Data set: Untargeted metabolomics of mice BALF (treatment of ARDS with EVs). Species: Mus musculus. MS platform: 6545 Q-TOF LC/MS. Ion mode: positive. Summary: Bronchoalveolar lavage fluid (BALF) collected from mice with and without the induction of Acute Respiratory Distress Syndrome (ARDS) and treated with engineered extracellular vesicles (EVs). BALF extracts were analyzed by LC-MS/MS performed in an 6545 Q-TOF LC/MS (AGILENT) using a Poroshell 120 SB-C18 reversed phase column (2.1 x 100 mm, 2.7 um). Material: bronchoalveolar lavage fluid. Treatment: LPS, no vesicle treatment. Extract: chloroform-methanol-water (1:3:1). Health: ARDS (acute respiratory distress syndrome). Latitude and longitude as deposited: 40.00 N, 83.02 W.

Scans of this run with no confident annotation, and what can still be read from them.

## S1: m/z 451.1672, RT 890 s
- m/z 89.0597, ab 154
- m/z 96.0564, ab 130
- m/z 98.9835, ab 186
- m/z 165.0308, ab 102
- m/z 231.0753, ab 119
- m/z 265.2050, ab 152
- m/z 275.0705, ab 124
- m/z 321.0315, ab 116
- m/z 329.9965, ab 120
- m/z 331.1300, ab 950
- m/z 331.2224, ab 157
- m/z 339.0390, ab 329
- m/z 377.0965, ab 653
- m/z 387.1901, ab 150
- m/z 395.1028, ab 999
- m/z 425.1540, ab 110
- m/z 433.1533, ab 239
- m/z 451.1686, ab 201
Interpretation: Losses from the precursor: C4H8 to 395.1028.

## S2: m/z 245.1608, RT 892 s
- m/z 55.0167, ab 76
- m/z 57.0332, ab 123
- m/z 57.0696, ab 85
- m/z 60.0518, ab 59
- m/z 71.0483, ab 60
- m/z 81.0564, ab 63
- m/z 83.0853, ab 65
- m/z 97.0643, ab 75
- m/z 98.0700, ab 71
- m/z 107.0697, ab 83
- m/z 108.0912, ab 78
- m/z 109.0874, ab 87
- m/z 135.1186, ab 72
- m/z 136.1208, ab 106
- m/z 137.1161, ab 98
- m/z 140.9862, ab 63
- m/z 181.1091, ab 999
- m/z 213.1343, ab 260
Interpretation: Formula candidates: C10H21N4O3+ 0.11. Losses from the precursor: CH4O to 213.1343.

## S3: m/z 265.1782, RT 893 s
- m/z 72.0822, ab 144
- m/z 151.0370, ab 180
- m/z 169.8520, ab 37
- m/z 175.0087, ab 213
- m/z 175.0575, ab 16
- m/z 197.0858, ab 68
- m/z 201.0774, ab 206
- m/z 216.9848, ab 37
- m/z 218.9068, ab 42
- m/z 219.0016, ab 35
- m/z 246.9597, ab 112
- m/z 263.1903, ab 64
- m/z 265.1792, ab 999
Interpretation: Best ion formula, uncertain: C14H26NaO3+. This ion alone may not settle the call.

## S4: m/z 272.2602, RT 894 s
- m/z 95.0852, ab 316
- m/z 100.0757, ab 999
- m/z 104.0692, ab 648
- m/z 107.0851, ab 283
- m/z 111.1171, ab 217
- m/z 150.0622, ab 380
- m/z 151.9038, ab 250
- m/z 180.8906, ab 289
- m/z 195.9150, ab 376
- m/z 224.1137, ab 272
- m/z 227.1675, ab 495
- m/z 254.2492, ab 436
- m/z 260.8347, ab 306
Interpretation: C16H34NO2+; most likely C16H33NO2 as [M+H]+. No structure assigned.

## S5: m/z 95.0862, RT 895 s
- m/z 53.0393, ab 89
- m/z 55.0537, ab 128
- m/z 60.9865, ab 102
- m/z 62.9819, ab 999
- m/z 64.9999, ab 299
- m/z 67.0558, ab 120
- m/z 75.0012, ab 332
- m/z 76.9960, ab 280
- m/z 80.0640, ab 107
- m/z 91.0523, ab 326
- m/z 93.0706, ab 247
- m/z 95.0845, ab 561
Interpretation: Best ion formula, uncertain: C7H11+. Much of the strong signal is not assigned to this ion.

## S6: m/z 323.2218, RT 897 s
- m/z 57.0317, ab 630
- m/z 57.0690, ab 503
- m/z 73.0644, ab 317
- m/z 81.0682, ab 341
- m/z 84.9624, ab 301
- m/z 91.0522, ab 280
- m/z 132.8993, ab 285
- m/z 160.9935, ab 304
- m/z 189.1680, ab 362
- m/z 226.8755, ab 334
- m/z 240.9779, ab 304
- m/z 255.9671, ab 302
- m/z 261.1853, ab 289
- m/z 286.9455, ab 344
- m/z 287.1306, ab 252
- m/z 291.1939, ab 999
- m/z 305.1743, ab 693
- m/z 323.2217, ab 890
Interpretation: Losses from the precursor: CH4O to 291.1939.

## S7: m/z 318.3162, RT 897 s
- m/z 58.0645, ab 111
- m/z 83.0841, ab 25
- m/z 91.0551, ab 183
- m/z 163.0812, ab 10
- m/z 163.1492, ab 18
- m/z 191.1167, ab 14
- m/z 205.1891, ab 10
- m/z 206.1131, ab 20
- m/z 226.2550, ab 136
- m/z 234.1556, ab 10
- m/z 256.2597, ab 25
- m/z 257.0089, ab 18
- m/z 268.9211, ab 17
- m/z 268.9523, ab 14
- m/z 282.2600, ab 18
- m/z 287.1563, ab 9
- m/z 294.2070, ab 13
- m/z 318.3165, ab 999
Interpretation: Formula candidates: C22H40N+ 0.65. Assuming C22H40N+: peaks explained: 226.2550 C15H32N+, 163.1492 C12H19+, 91.0551 C7H7+, 58.0645 C3H8N+.

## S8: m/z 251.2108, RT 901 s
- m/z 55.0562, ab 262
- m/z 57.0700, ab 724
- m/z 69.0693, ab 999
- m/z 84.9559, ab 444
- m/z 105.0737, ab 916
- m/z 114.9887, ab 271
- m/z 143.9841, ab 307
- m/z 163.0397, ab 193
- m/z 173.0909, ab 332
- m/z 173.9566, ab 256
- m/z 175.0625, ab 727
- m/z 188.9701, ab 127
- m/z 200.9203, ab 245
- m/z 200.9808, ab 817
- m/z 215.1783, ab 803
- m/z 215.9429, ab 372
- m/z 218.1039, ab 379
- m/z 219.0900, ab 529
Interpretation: Best ion formula, uncertain: C13H28N2NaO+. This ion alone may not settle the call. Much of the strong signal is not assigned to this ion.

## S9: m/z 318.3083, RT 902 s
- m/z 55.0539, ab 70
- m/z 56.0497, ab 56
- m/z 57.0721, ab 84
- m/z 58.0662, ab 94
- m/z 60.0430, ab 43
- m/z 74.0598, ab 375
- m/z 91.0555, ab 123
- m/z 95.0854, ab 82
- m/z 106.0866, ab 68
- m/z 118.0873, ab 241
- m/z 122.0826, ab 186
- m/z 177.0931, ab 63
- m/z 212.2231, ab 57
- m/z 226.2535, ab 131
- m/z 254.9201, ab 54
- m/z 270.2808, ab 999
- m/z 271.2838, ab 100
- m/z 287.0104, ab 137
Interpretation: Not annotated.

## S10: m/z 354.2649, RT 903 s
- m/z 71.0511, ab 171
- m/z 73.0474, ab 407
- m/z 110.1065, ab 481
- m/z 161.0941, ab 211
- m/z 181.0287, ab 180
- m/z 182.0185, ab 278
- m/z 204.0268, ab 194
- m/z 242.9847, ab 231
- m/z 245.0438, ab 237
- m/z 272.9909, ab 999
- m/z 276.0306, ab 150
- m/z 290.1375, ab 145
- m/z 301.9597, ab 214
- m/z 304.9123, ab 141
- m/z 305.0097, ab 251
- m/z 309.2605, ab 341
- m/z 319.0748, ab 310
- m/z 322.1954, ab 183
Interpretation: Best ion formula, uncertain: C20H36NO4+. A better scan would help confirm this. Much of the strong signal is not assigned to this ion.

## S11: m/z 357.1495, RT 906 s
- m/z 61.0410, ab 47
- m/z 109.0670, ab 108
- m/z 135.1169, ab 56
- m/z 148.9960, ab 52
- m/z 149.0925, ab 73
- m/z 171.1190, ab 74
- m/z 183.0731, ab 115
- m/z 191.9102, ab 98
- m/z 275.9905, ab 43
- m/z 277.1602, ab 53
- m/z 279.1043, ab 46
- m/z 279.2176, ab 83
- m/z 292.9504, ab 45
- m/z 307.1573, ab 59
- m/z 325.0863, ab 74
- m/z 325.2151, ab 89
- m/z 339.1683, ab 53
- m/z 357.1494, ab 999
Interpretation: No annotation.

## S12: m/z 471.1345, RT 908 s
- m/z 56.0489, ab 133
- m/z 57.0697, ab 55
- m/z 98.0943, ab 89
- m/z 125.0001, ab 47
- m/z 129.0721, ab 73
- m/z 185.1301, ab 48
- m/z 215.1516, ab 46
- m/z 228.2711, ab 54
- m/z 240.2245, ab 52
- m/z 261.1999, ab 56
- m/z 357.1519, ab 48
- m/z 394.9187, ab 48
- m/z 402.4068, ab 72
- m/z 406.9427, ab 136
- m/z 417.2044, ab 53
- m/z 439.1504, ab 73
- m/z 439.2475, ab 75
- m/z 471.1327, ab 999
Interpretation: Unknown.

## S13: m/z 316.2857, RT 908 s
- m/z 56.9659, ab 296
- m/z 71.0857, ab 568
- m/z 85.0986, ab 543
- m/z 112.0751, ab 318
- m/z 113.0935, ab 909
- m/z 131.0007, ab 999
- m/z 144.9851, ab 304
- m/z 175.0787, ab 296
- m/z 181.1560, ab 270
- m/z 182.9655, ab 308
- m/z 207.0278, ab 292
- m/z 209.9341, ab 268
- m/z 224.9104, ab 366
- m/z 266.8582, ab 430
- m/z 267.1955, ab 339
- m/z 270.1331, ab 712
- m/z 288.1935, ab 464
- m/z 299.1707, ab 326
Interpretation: Best ion formula, uncertain: C18H38NO3+. Much of the strong signal is not assigned to this ion.

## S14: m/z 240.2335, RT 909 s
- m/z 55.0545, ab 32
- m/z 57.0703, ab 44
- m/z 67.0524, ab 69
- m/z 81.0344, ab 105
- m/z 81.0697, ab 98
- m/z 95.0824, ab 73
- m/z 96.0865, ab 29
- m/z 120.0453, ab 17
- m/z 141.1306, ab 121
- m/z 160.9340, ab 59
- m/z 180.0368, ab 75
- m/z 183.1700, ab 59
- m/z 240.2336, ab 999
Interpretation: Best ion formula, uncertain: C15H30NO+.

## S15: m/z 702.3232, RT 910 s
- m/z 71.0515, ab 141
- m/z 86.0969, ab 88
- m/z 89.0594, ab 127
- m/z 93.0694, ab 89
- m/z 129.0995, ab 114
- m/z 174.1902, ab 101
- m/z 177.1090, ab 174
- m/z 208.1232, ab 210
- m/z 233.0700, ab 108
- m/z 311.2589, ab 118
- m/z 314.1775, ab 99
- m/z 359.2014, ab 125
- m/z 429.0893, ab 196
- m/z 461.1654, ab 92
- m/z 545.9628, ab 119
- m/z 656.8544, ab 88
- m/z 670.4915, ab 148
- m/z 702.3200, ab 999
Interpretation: Formula candidates: C39H45FN3O8+ 0.84. The first would be C39H44FN3O8 as [M+H]+. Assuming C39H45FN3O8+: peaks explained: 429.0893 C24H14FN2O5+, 311.2589 C19H35O3+, 177.1090 C12H14F+, 93.0694 C7H9+, 86.0969 C5H12N+.

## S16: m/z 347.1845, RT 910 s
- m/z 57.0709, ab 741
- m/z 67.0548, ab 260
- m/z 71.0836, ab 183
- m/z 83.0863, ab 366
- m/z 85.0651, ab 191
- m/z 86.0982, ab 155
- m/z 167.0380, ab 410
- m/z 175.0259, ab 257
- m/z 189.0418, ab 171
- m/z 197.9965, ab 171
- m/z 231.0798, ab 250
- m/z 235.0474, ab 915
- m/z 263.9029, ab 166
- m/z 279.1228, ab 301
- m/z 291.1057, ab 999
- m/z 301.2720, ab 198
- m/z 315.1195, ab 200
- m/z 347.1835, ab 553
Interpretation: Losses from the precursor: C5H8 to 279.1228.

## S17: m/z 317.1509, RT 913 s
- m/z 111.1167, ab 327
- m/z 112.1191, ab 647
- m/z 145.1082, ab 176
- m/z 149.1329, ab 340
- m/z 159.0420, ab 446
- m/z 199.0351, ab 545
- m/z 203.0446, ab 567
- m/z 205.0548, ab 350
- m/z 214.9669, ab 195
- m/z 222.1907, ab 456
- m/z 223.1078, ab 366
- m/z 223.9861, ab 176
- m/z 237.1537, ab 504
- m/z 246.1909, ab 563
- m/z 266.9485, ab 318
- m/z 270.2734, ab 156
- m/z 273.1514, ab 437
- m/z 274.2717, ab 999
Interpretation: Unassigned.

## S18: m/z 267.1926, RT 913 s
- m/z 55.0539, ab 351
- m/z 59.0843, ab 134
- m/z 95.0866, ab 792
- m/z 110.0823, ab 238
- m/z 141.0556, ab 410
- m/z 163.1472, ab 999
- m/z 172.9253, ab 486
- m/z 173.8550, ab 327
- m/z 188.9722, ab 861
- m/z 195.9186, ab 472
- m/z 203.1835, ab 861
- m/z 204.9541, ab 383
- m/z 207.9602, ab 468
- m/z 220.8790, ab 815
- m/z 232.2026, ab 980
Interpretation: No confident match or formula.

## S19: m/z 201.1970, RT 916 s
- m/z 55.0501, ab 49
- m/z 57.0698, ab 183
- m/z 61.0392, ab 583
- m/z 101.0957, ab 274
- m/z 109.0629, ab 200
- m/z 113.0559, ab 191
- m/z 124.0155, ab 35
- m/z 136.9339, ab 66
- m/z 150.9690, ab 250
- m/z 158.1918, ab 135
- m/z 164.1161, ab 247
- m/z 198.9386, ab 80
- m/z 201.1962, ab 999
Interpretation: Best ion formula, uncertain: C11H25N2O+.

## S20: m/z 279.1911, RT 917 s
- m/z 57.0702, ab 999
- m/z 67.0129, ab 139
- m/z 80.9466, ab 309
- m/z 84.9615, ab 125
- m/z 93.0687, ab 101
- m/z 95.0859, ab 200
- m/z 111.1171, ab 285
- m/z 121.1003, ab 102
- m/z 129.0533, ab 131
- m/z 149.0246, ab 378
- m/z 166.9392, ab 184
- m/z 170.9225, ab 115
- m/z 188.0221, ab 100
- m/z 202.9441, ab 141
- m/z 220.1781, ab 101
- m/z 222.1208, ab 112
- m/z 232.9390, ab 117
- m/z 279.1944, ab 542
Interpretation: Unknown.

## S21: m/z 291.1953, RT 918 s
- m/z 57.0681, ab 81
- m/z 69.0694, ab 116, ann C5H9+
- m/z 109.1036, ab 78
- m/z 117.0522, ab 69
- m/z 122.0827, ab 95
- m/z 138.9206, ab 62
- m/z 157.9662, ab 80
- m/z 201.9368, ab 99
- m/z 218.9100, ab 71
- m/z 235.0436, ab 61
- m/z 238.9220, ab 64
- m/z 240.9248, ab 62
- m/z 243.2545, ab 143
- m/z 247.1701, ab 73
- m/z 249.1867, ab 975, ann C16H25O2+
- m/z 273.1480, ab 82
- m/z 273.2205, ab 65
- m/z 291.1939, ab 999, ann C16H28NaO3+ precursor
Interpretation: Best ion formula, uncertain: C16H28NaO3+. This ion alone may not settle the call.

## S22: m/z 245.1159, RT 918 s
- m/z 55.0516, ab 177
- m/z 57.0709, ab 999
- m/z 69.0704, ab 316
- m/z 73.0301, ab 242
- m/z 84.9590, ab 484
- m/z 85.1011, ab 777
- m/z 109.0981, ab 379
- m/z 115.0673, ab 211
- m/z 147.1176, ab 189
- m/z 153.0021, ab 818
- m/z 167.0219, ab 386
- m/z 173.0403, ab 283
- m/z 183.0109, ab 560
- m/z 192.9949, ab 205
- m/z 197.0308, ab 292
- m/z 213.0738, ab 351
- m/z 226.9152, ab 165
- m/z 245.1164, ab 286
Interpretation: No confident match or formula.

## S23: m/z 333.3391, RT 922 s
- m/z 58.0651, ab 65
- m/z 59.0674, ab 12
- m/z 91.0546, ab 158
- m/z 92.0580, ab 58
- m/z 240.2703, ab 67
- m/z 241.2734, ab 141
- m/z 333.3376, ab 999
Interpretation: Unknown.

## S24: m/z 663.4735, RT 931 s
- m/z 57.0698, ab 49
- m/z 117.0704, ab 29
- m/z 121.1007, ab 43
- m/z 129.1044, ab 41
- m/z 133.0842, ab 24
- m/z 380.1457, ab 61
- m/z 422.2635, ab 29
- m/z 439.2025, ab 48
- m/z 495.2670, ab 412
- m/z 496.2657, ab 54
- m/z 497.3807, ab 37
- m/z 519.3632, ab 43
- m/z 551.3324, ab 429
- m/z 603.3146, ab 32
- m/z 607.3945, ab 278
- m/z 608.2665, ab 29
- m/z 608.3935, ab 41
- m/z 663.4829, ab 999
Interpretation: Unassigned.

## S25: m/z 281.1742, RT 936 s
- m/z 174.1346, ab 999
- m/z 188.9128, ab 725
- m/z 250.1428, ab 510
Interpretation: Best ion formula, uncertain: C14H26NaO4+. A better scan would help confirm this.
